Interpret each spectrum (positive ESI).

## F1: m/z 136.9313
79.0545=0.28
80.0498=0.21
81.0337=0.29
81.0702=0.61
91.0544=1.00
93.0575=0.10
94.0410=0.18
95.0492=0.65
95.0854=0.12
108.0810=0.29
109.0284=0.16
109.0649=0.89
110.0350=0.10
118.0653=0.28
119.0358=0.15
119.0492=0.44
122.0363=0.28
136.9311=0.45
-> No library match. Formula: undetermined. RT = 3.9 min

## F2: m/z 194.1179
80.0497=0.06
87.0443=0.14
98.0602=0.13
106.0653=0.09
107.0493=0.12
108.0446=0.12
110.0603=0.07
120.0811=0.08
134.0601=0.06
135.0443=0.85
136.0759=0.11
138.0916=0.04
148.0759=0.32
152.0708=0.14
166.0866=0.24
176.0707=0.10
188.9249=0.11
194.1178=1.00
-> Ion C11H16NO2+, likely [M+H]+ of C11H15NO2; structure open. (p = 0.84). RT = 3.7 min.
Peak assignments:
80.0497 C5H6N+
87.0443 C4H7O2+
98.0602 C5H8NO+ (C6H8O lost)
106.0653 C7H8N+ (C4H8O2 lost)
107.0493 C7H7O+ (C4H9NO lost)
108.0446 C6H6NO+ (C5H10O lost)
110.0603 C6H8NO+ (C5H8O lost)
120.0811 C8H10N+ (C3H6O2 lost)
134.0601 C8H8NO+ (C3H8O lost)
135.0443 C8H7O2+ (C3H9N lost)
136.0759 C8H10NO+ (C3H6O lost)
138.0916 C8H12NO+ (C3H4O lost)
148.0759 C9H10NO+ (C2H6O lost)
152.0708 C8H10NO2+ (C3H6 lost)
166.0866 C9H12NO2+ (C2H4 lost)
194.1178 C11H16NO2+ precursor
Possible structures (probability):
isoproterenol, CC(C)NCC(O)c1ccc(O)c(O)c1 as [M+H-H2O]+, p=5%
2-phenyl-2-(propylamino)acetic acid, CCCNC(C(=O)O)c1ccccc1 as [M+H]+, p=5%
2-phenyl-2-(propan-2-ylamino)acetic acid, CC(C)NC(C(=O)O)c1ccccc1 as [M+H]+, p=3%
none of these, p=87%

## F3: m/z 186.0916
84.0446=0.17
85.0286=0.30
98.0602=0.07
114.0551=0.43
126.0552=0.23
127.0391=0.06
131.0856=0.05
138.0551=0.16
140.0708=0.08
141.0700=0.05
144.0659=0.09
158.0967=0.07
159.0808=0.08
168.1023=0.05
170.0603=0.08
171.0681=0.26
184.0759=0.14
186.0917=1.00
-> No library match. Formula: undetermined. Neutral losses: HCN to 159.0808, CO to 158.0967, CH3NO to 141.0700. By mass alone: 158.0967 C11H12N+, 141.0700 C11H9+, 131.0856 C10H11+. RT = 3.6 min

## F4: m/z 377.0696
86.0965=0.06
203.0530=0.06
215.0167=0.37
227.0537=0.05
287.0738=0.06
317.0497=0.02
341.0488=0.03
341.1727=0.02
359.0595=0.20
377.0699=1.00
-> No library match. Formula: undetermined. Neutral losses: H2O to 359.0595, C6H10O5 to 215.0167. By mass alone: 86.0965 C5H12N+. Possible markers: 86.0965 (leucine or isoleucine immonium). RT = 3.5 min

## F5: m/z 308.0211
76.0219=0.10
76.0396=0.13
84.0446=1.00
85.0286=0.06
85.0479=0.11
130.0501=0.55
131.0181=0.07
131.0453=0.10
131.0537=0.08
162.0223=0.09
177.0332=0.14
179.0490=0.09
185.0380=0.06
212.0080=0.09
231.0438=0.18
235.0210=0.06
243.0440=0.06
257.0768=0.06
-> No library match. Formula: undetermined. By mass alone: 85.0286 C4H5O2+, 84.0446 C4H6NO+, 76.0396 C2H6NO2+. Possible markers: 84.0446 (glutamate or glutamine fragment). RT = 3.6 min

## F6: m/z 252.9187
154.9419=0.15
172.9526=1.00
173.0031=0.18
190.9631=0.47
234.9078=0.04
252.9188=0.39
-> Likely inorganic or metal-containing ion. (p = 0.80). RT = 3.9 min

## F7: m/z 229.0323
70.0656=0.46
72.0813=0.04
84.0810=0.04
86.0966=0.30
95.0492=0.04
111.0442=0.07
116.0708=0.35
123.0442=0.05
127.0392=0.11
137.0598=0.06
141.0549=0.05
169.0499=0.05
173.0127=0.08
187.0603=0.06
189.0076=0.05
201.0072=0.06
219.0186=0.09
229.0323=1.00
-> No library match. Formula: undetermined. By mass alone: 127.0392 C6H7O3+. RT = 3.5 min

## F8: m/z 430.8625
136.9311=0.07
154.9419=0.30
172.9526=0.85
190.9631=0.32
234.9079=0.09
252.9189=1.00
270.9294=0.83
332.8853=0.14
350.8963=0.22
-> Likely inorganic or metal-containing ion. (p = 0.80). RT = 3.9 min

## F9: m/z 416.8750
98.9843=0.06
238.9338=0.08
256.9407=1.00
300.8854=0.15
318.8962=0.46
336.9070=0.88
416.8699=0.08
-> Likely inorganic or metal-containing ion. (p = 0.80). RT = 3.9 min

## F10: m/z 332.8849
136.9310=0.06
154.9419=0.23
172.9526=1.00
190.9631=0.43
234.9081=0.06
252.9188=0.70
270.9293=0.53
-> Likely inorganic or metal-containing ion. (p = 0.80). RT = 3.8 min

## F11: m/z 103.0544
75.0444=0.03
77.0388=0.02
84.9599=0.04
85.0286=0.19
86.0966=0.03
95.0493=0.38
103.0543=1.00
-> Best ion formula, uncertain: C8H7+. This scan alone may not settle the call. RT = 3.5 min

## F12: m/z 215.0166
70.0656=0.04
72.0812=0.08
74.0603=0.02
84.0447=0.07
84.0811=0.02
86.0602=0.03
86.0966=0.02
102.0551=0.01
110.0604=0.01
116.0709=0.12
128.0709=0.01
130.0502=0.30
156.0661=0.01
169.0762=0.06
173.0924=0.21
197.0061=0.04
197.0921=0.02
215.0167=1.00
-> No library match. Formula: undetermined. Neutral losses: H2O to 197.0061. RT = 3.6 min

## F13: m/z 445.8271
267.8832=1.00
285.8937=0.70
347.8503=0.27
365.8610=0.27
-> Likely inorganic or metal-containing ion. (p = 0.80). RT = 3.9 min

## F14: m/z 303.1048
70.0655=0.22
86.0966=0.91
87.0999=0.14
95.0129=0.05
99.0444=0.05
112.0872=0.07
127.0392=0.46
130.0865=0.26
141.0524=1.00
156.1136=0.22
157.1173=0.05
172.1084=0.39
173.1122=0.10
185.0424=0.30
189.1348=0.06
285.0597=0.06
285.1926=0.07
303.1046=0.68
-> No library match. Formula: undetermined. Neutral losses: C6H10O5 to 141.0524. By mass alone: 130.0865 C6H12NO2+, 127.0392 C6H7O3+, 86.0966 C5H12N+, 70.0655 C4H8N+. Possible markers: 86.0966 (leucine or isoleucine immonium), 70.0655 (proline immonium). RT = 3.5 min

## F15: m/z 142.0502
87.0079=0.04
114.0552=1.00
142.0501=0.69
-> Best ion formula, uncertain: C6H8NO3+. (p = 0.66). RT = 4.0 min.
Peak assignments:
87.0079 C3H3O3+ (C3H5N lost)
114.0552 C5H8NO2+ (CO lost)
142.0501 C6H8NO3+ precursor

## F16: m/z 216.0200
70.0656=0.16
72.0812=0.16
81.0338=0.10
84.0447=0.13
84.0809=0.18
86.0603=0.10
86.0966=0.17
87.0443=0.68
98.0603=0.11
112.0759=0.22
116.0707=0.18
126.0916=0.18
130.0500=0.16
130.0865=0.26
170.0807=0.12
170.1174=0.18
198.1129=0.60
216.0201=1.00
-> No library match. Formula: undetermined. RT = 3.7 min

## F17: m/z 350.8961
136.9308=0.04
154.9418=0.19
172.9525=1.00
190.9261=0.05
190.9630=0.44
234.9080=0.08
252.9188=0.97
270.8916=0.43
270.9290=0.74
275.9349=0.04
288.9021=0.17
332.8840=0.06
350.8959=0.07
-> Likely inorganic or metal-containing ion. (p = 0.80). RT = 3.8 min

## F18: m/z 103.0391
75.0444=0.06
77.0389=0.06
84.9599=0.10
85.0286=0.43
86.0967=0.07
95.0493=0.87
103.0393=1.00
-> Ion C4H7O3+, likely [M+H]+ of C4H6O3; structure open. RT = 3.5 min

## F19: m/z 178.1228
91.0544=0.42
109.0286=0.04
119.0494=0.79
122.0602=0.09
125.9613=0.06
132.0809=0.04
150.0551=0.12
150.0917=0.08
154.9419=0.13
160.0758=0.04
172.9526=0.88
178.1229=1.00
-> Best ion formula, uncertain: C11H16NO+. (p = 0.89). RT = 3.7 min.
Peak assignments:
91.0544 C7H7+ (C4H9NO lost)
119.0494 C8H7O+ (C3H9N lost)
122.0602 C7H8NO+ (C4H8 lost)
132.0809 C9H10N+ (C2H6O lost)
150.0917 C9H12NO+ (C2H4 lost)
178.1229 C11H16NO+ precursor
Possible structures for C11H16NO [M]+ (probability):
trimethyl(phenacyl)azanium, C[N+](C)(C)CC(=O)c1ccccc1, p=10%
(2-formylphenyl)methyl-trimethylazanium, C[N+](C)(C)Cc1ccccc1C=O, p=8%
[(E)-2-(4-hydroxyphenyl)ethenyl]-trimethylazanium, C[N+](C)(C)C=Cc1ccc(O)cc1, p=8%
trimethyl-(4-methylbenzoyl)azanium, Cc1ccc(C(=O)[N+](C)(C)C)cc1, p=4%
none of these, p=70%

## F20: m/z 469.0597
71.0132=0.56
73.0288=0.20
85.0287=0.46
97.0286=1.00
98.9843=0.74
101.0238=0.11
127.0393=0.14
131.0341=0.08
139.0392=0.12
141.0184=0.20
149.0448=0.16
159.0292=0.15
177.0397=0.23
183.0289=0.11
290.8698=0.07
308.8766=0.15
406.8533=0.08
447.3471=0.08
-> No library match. Formula candidates: C12H22O17P+ (score 0.29, explains 83%); C17H18NaO14+ (score 0.08, explains 86%). By mass alone: 139.0392 C7H7O3+, 127.0393 C6H7O3+, 101.0238 C4H5O3+, 97.0286 C5H5O2+, 85.0287 C4H5O2+, 73.0288 C3H5O2+, 71.0132 C3H3O2+. RT = 3.9 min

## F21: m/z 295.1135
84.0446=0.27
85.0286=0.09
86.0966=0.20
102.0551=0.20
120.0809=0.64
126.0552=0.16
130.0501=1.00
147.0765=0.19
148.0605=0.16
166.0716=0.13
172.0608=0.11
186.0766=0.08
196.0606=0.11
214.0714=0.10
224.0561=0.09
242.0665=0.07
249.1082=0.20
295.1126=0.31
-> Best ion formula, uncertain: C10H19N2O8+. Likely class: Carboxylic acids and derivatives. (p = 0.72). RT = 3.6 min.
Peak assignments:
84.0446 C4H6NO+
85.0286 C4H5O2+
86.0966 C5H12N+
102.0551 C4H8NO2+
120.0809 C8H10N+
126.0552 C6H8NO2+
130.0501 C5H8NO3+
147.0765 C5H11N2O3+
148.0605 C5H10NO4+
166.0716 C5H12NO5+
172.0608 C7H10NO4+
186.0766 C8H12NO4+
196.0606 C9H10NO4+ (CH9NO4 lost)
214.0714 C9H12NO5+ (CH7NO3 lost)
224.0561 C10H10NO5+ (H9NO3 lost)
242.0665 C10H12NO6+ (2 H2O + NH3 lost)
249.1082 C9H17N2O6+ (CH2O2 lost)
295.1126 C10H19N2O8+ precursor

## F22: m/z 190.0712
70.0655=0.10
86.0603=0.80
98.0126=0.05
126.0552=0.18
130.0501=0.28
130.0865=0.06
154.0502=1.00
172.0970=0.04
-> Ion C7H12NO5+, likely [M+H]+ of C7H11NO5; structure open. Likely class: Carboxylic acids and derivatives. (p = 0.86). RT = 3.6 min.
Peak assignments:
70.0655 C4H8N+
86.0603 C4H8NO+
126.0552 C6H8NO2+ (CH2O2 + H2O lost)
130.0501 C5H8NO3+ (C2H4O2 lost)
154.0502 C7H8NO3+ (2 H2O lost)
Possible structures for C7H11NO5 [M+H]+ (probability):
4-[(2-carboxyacetyl)amino]butanoic acid, O=C(O)CCCNC(=O)CC(=O)O (in silico), p=16%
O=C(O)CCCNC(=O)C(=O)CO (in silico), p=3%
none of these, p=81%

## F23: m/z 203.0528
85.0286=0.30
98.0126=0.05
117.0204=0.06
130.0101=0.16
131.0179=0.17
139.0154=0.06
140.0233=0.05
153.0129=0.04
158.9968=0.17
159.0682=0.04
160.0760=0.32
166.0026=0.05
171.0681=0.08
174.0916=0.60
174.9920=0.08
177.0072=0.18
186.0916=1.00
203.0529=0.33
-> Best ion formula, uncertain: C6H12NaO6+. This scan alone may not settle the call. Much of the strong signal is not assigned to this ion. RT = 3.6 min

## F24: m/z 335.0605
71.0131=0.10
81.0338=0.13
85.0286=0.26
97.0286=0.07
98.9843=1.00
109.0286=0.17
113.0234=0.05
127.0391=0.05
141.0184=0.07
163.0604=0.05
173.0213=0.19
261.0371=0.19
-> Best ion formula, uncertain: C12H15O11+. Another ion of the same compound would help confirm this. Much of the strong signal is not assigned to this ion. RT = 3.8 min

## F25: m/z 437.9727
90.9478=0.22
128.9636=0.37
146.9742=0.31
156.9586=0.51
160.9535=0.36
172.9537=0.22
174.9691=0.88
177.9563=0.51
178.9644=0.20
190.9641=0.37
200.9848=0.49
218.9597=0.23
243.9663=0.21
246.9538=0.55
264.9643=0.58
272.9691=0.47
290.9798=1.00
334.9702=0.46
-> Likely inorganic or metal-containing ion. (p = 0.80). RT = 3.7 min

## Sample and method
Sample origin: Solanum lycopersicum
Acquired on: Q Exactive
Material: Placenta
Extract: methanol-water (1:1)
Method: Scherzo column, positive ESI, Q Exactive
Project: Tomato Endophyte Positive Mode
